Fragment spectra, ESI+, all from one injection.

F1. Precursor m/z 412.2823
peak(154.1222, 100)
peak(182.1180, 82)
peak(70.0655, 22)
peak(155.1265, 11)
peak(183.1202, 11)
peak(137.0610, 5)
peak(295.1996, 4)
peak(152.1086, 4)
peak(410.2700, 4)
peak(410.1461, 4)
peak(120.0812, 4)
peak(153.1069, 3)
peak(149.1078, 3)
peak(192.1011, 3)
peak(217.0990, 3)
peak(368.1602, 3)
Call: Ion formula probably C21H38N3O5+. This scan alone may not settle the call. tR 307 s.
Peak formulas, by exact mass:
  70.0655 = C4H8N+
  154.1222 = C9H16NO+
  182.1180 = C10H16NO2+
  295.1996 = C16H27N2O3+

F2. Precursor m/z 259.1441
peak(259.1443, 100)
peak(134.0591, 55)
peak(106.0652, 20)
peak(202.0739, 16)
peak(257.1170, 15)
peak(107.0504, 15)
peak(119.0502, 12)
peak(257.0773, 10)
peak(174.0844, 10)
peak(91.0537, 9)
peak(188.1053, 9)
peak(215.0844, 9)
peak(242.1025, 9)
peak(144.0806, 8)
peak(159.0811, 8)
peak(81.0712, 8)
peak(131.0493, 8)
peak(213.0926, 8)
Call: Ion formula probably C15H19N2O2+. tR 308 s.

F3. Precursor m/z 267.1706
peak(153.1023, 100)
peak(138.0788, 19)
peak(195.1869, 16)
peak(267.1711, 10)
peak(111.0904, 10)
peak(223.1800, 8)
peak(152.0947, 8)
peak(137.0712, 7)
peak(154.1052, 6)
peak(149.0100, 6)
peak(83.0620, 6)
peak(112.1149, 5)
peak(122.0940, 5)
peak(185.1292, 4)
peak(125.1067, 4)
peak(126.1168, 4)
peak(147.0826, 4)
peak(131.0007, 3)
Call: C14H23N2O3+; most likely C14H22N2O3 as [M+H]+. No structure assigned. This scan alone may not settle the call. tR 315 s.
Peak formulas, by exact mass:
  125.1067 = C7H13N2+
  137.0712 = C7H9N2O+
  138.0788 = C7H10N2O+•
  153.1023 = C8H13N2O+
  185.1292 = C9H17N2O2+ loss of C5H6O
  223.1800 = C13H23N2O+ loss of CO2
  267.1711 = precursor

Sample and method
Source given for the study: food metagenome
Instrument: maXis
Extract: ethanol
Method: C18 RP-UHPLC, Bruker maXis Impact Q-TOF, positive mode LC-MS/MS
Material: food and beverage
Title: Global Foodomics dataset 3500
Repository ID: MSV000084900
